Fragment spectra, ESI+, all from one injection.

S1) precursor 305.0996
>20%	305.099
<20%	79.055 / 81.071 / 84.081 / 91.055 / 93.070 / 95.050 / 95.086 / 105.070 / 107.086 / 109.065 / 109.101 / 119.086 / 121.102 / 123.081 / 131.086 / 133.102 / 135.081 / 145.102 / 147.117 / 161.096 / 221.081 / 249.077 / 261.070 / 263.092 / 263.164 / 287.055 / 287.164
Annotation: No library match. No confident formula. Small ions: 161.096 C11H13O+, 147.117 C11H15+, 145.102 C11H13+, 135.081 C9H11O+, 133.102 C10H13+, 131.086 C10H11+, 123.081 C8H11O+, 121.102 C9H13+, 119.086 C9H11+, 109.101 C8H13+, 109.065 C7H9O+, 107.086 C8H11+, 105.070 C8H9+, 95.086 C7H11+, 95.050 C6H7O+, 93.070 C7H9+, 91.055 C7H7+, 84.081 C5H10N+, 81.071 C6H9+, 79.055 C6H7+. Commonly read as 91.055 (benzyl or tropylium), 84.081 (lysine or pipecolate immonium), though other structures fit. Retention time: 10.0 min.

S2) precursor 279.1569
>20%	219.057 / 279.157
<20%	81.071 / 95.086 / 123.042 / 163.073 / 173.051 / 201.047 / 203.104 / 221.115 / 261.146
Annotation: Best ion formula, uncertain: C14H24NaO4+. A better scan would help confirm this. Retention time: 10.0 min.

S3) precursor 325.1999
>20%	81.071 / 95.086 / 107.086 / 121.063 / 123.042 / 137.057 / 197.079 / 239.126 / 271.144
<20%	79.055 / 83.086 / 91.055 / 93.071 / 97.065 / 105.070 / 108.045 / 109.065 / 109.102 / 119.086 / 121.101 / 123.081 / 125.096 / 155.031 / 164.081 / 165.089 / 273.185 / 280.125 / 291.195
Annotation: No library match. No confident formula. Small ions: 125.096 C8H13O+, 123.081 C8H11O+, 121.101 C9H13+, 119.086 C9H11+, 109.102 C8H13+, 109.065 C7H9O+, 108.045 C6H6NO+, 107.086 C8H11+, 105.070 C8H9+, 97.065 C6H9O+, 95.086 C7H11+, 93.071 C7H9+, 91.055 C7H7+, 81.071 C6H9+. Retention time: 10.0 min.

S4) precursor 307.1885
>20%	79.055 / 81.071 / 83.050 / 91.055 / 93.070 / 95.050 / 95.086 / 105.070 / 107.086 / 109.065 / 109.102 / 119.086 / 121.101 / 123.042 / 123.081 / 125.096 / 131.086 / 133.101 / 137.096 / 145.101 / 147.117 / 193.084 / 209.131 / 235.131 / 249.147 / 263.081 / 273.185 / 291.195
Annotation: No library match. No confident formula. Small ions: 145.101 C11H13+, 137.096 C9H13O+, 131.086 C10H11+, 125.096 C8H13O+, 123.081 C8H11O+, 121.101 C9H13+, 109.102 C8H13+, 109.065 C7H9O+, 107.086 C8H11+, 105.070 C8H9+, 95.086 C7H11+, 95.050 C6H7O+, 93.070 C7H9+, 91.055 C7H7+, 83.050 C5H7O+, 81.071 C6H9+, 79.055 C6H7+. Commonly read as 91.055 (benzyl or tropylium), though other structures fit. Retention time: 10.1 min.

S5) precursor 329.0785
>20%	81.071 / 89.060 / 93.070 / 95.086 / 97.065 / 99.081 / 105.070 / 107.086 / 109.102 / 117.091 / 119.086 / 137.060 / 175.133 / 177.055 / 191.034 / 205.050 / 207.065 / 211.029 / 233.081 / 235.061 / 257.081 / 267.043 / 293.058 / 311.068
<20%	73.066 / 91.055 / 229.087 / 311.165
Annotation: [M+H]+ of C15H17ClO6; a weak lead is Peyroisocoumarin A, COc1cc(O)c2c(=O)oc(CC(O)C(Cl)C(C)O)cc2c1 or something close to it. Class: Isocoumarins and derivatives. Retention time: 10.1 min.
Peak assignments: 73.066 C4H9O+; 81.071 C6H9+; 89.060 C4H9O2+; 91.055 C7H7+; 93.070 C7H9+; 95.086 C7H11+; 97.065 C6H9O+; 99.081 C6H11O+; 105.070 C8H9+; 107.086 C8H11+; 109.102 C8H13+; 117.091 C6H13O2+; 119.086 C9H11+; 137.060 C8H9O2+ (C7H9ClO4 lost); 177.055 C10H9O3+ (C5H9ClO3 lost); 191.034 C10H7O4+ (C5H11ClO2 lost); 205.050 C11H9O4+ (C4H9ClO2 lost); 207.065 C11H11O4+ (C4H7ClO2 lost); 229.087 C14H13O3+ (CH5ClO3 lost); 233.081 C13H13O4+ (C2H5ClO2 lost); 235.061 C12H11O5+ (C3H7ClO lost); 257.081 C15H13O4+ (H5ClO2 lost); 267.043 C13H12ClO4+ (C2H6O2 lost); 293.058 C15H14ClO4+ (2 H2O lost); 311.068 C15H16ClO5+ (H2O lost)
Ranked candidates for C15H17ClO6 [M+H]+: 0.32 Peyroisocoumarin A, COc1cc(O)c2c(=O)oc(CC(O)C(Cl)C(C)O)cc2c1; 0.03 COc1cc(O)c2c(=O)oc(CC(O)CC(O)CCl)cc2c1 (in silico); 0.65 not listed

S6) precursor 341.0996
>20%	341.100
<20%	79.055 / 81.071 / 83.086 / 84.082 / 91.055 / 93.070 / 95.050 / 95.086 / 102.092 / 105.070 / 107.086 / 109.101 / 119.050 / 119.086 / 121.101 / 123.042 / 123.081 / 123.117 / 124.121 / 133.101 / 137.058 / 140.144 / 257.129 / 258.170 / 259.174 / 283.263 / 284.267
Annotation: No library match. No confident formula. Small ions: 140.144 C9H18N+, 133.101 C10H13+, 123.117 C9H15+, 123.081 C8H11O+, 121.101 C9H13+, 119.086 C9H11+, 109.101 C8H13+, 107.086 C8H11+, 105.070 C8H9+, 102.092 C5H12NO+, 95.086 C7H11+, 95.050 C6H7O+, 93.070 C7H9+, 91.055 C7H7+, 83.086 C6H11+, 81.071 C6H9+. Commonly read as 91.055 (benzyl or tropylium), though other structures fit. Retention time: 10.1 min.

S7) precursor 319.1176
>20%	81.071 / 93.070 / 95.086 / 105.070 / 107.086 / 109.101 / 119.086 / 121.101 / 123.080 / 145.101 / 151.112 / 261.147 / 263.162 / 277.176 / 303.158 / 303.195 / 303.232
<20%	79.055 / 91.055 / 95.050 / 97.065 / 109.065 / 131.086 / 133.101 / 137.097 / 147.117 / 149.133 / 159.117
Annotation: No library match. No confident formula. Small ions: 159.117 C12H15+, 151.112 C10H15O+, 149.133 C11H17+, 147.117 C11H15+, 145.101 C11H13+, 137.097 C9H13O+, 133.101 C10H13+, 131.086 C10H11+, 123.080 C8H11O+, 121.101 C9H13+, 119.086 C9H11+, 109.101 C8H13+, 109.065 C7H9O+, 107.086 C8H11+, 105.070 C8H9+, 97.065 C6H9O+, 95.086 C7H11+, 95.050 C6H7O+, 93.070 C7H9+, 91.055 C7H7+, 81.071 C6H9+, 79.055 C6H7+. Commonly read as 91.055 (benzyl or tropylium), though other structures fit. Retention time: 10.1 min.

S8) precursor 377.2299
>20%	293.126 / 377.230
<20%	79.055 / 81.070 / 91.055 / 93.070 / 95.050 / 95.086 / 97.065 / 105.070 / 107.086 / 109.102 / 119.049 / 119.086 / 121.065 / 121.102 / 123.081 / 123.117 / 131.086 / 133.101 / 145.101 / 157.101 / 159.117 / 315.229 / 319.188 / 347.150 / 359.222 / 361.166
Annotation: Best ion formula, uncertain: C20H34NaO5+. Retention time: 10.2 min.
Peak assignments: 79.055 C6H7+; 81.070 C6H9+; 91.055 C7H7+; 93.070 C7H9+; 95.050 C6H7O+; 95.086 C7H11+; 97.065 C6H9O+; 105.070 C8H9+; 107.086 C8H11+; 109.102 C8H13+; 119.049 C8H7O+; 119.086 C9H11+; 121.065 C8H9O+; 121.102 C9H13+; 123.081 C8H11O+; 123.117 C9H15+; 131.086 C10H11+; 133.101 C10H13+; 145.101 C11H13+; 157.101 C12H13+; 159.117 C12H15+; 315.229 C19H32NaO2+ (CH2O3 lost); 319.188 C17H28NaO4+ (C3H6O lost); 377.230 C20H34NaO5+ precursor
Ranked candidates for C20H34O5 [M+Na]+: 0.07 dinoprost, CCCCCC(O)C=CC1C(O)CC(O)C1CC=CCCCC(=O)O; 0.05 6-beta-Prostaglandin I1, CCCCCC(O)C=CC1C(O)CC2OC(CCCCC(=O)O)CC21; 0.88 not listed

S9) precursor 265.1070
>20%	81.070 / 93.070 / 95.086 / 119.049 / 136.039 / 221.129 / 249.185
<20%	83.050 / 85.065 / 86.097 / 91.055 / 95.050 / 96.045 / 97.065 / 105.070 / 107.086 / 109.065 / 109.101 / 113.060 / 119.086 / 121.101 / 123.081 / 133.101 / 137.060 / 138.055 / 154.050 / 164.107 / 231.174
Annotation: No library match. No confident formula. Neutral losses: C6H10O4 to 119.049. Small ions: 133.101 C10H13+, 123.081 C8H11O+, 121.101 C9H13+, 119.086 C9H11+, 113.060 C6H9O2+, 109.101 C8H13+, 109.065 C7H9O+, 107.086 C8H11+, 105.070 C8H9+, 97.065 C6H9O+, 96.045 C5H6NO+, 95.086 C7H11+, 95.050 C6H7O+, 93.070 C7H9+, 91.055 C7H7+, 86.097 C5H12N+, 85.065 C5H9O+, 83.050 C5H7O+, 81.070 C6H9+. Commonly read as 91.055 (benzyl or tropylium), 86.097 (leucine or isoleucine immonium), though other structures fit. Retention time: 10.2 min.

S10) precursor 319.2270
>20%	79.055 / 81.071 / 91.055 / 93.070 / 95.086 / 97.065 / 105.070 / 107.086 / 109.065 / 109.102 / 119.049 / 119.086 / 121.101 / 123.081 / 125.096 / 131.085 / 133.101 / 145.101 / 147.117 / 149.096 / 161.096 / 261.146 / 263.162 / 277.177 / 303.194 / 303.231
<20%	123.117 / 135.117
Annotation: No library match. No confident formula. Small ions: 149.096 C10H13O+, 147.117 C11H15+, 145.101 C11H13+, 135.117 C10H15+, 133.101 C10H13+, 125.096 C8H13O+, 123.117 C9H15+, 123.081 C8H11O+, 121.101 C9H13+, 119.086 C9H11+, 109.102 C8H13+, 109.065 C7H9O+, 107.086 C8H11+, 105.070 C8H9+, 97.065 C6H9O+, 95.086 C7H11+, 93.070 C7H9+, 91.055 C7H7+, 81.071 C6H9+. Commonly read as 91.055 (benzyl or tropylium), though other structures fit. Retention time: 10.2 min.

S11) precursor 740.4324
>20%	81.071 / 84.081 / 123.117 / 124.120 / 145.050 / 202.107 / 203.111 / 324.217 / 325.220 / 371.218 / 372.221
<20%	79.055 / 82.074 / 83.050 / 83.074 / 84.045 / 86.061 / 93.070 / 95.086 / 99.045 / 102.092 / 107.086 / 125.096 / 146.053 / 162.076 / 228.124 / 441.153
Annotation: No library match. No confident formula. Small ions: 145.050 C6H9O4+, 125.096 C8H13O+, 123.117 C9H15+, 102.092 C5H12NO+, 95.086 C7H11+, 84.081 C5H10N+, 84.045 C4H6NO+, 83.050 C5H7O+, 81.071 C6H9+, 79.055 C6H7+. Commonly read as 84.081 (lysine or pipecolate immonium), 84.045 (glutamate or glutamine fragment), though other structures fit. Retention time: 10.2 min.

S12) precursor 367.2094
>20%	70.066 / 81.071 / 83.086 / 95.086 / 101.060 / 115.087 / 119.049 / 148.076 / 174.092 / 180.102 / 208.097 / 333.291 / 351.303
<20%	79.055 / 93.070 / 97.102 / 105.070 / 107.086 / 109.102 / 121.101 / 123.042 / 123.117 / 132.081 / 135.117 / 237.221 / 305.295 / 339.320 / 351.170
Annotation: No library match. No confident formula. Small ions: 148.076 C9H10NO+, 135.117 C10H15+, 132.081 C9H10N+, 123.117 C9H15+, 121.101 C9H13+, 115.087 C5H11N2O+, 109.102 C8H13+, 107.086 C8H11+, 105.070 C8H9+, 101.060 C5H9O2+, 97.102 C7H13+, 95.086 C7H11+, 93.070 C7H9+, 83.086 C6H11+, 81.071 C6H9+, 79.055 C6H7+. Retention time: 10.3 min.

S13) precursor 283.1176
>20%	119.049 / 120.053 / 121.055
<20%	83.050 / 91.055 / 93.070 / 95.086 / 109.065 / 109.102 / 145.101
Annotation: Likely formula C14H18O6 ([M+H]+, ion C14H19O6+). Class: Benzene and substituted derivatives. Retention time: 10.3 min.
Peak assignments: 83.050 C5H7O+; 91.055 C7H7+ (C7H12O6 lost); 93.070 C7H9+ (C7H10O6 lost); 95.086 C7H11+ (C7H8O6 lost); 109.065 C7H9O+ (C7H10O5 lost); 109.102 C8H13+ (C6H6O6 lost); 119.049 C8H7O+ (C6H12O5 lost); 145.101 C11H13+ (C3H6O6 lost)

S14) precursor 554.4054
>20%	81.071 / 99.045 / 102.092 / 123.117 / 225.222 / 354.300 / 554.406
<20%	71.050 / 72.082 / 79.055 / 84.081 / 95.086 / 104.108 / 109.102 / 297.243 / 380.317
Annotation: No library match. Ranked ion formulas (unconfirmed): C31H56NO7+ 0.85. Under C31H56NO7+: assigned ions: 380.317 C23H42NO3+, 354.300 C21H40NO3+, 297.243 C18H33O3+, 225.222 C15H29O+, 123.117 C9H15+, 109.102 C8H13+, 104.108 C5H14NO+, 102.092 C5H12NO+, 99.045 C5H7O2+, 95.086 C7H11+, 84.081 C5H10N+, 81.071 C6H9+, 79.055 C6H7+, 72.082 C4H10N+, 71.050 C4H7O+. Retention time: 10.3 min.

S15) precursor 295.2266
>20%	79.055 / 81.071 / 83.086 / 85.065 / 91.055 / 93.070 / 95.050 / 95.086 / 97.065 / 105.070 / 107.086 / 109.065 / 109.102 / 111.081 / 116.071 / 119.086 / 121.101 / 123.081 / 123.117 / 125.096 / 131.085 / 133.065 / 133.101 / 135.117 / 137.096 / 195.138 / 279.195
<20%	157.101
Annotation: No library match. No confident formula. Small ions: 137.096 C9H13O+, 135.117 C10H15+, 125.096 C8H13O+, 123.117 C9H15+, 123.081 C8H11O+, 121.101 C9H13+, 119.086 C9H11+, 111.081 C7H11O+, 109.102 C8H13+, 109.065 C7H9O+, 107.086 C8H11+, 105.070 C8H9+, 97.065 C6H9O+, 95.086 C7H11+, 95.050 C6H7O+, 93.070 C7H9+, 91.055 C7H7+, 85.065 C5H9O+, 83.086 C6H11+, 81.071 C6H9+, 79.055 C6H7+. Commonly read as 91.055 (benzyl or tropylium), though other structures fit. Retention time: 10.4 min.

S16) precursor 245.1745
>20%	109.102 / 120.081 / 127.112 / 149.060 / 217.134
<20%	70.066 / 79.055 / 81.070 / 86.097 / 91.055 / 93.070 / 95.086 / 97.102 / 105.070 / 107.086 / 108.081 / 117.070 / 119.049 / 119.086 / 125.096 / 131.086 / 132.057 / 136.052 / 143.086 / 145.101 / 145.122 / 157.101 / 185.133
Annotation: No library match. No confident formula. Small ions: 145.122 C8H17O2+, 127.112 C8H15O+, 125.096 C8H13O+, 120.081 C8H10N+, 109.102 C8H13+, 108.081 C7H10N+, 97.102 C7H13+, 95.086 C7H11+, 86.097 C5H12N+, 81.070 C6H9+. Commonly read as 120.081 (phenylalanine immonium), though other structures fit. Retention time: 10.4 min.

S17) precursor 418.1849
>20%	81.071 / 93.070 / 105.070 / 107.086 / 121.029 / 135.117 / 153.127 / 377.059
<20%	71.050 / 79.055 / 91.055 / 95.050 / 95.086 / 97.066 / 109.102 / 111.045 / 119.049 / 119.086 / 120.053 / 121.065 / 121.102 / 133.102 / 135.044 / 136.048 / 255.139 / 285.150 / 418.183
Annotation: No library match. No confident formula. Small ions: 153.127 C10H17O+, 135.117 C10H15+, 121.102 C9H13+, 121.065 C8H9O+, 109.102 C8H13+, 107.086 C8H11+, 105.070 C8H9+, 95.086 C7H11+, 93.070 C7H9+, 91.055 C7H7+, 81.071 C6H9+, 79.055 C6H7+. Retention time: 10.4 min.

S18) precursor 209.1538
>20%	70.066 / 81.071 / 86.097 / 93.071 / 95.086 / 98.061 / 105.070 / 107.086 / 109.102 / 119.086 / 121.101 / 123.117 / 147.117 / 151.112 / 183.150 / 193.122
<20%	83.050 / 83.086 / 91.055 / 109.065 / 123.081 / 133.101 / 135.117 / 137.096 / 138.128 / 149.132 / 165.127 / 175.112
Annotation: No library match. No confident formula. Neutral losses: C2H4O2 to 149.132. Small ions: 165.127 C11H17O+, 151.112 C10H15O+, 147.117 C11H15+, 138.128 C9H16N+, 137.096 C9H13O+, 135.117 C10H15+, 133.101 C10H13+, 123.117 C9H15+, 123.081 C8H11O+, 121.101 C9H13+, 119.086 C9H11+, 109.102 C8H13+, 109.065 C7H9O+, 107.086 C8H11+, 105.070 C8H9+, 95.086 C7H11+, 93.071 C7H9+, 91.055 C7H7+, 86.097 C5H12N+, 83.086 C6H11+, 83.050 C5H7O+, 81.071 C6H9+. Commonly read as 86.097 (leucine or isoleucine immonium), though other structures fit. Retention time: 10.4 min.

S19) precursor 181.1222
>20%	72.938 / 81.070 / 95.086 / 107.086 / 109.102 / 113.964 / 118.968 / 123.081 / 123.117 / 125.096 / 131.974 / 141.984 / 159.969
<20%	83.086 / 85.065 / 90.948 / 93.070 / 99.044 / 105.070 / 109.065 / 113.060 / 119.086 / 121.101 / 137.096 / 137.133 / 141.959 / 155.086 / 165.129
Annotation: Composition C11H17O2+; not identified further. Retention time: 10.4 min.
Peak assignments: 81.070 C6H9+ (C5H8O2 lost); 83.086 C6H11+ (C5H6O2 lost); 85.065 C5H9O+ (C6H8O lost); 93.070 C7H9+ (C4H8O2 lost); 95.086 C7H11+ (C4H6O2 lost); 99.044 C5H7O2+ (C6H10 lost); 105.070 C8H9+ (C3H8O2 lost); 107.086 C8H11+ (C3H6O2 lost); 109.065 C7H9O+ (C4H8O lost); 109.102 C8H13+ (C3H4O2 lost); 113.060 C6H9O2+ (C5H8 lost); 119.086 C9H11+ (C2H6O2 lost); 121.101 C9H13+ (C2H4O2 lost); 123.081 C8H11O+ (C3H6O lost); 123.117 C9H15+ (C2H2O2 lost); 125.096 C8H13O+ (C3H4O lost); 137.096 C9H13O+ (C2H4O lost); 137.133 C10H17+ (CO2 lost)

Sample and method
The study covers: Fungi, Bacteria, Eukaryota
Preparation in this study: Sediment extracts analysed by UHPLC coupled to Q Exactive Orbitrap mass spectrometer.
Material: ocean sediment
Method: UHPLC Q Exactive Orbitrap
Project: Ocean Sediments
Keywords: Ocean sediments, marine metabolites
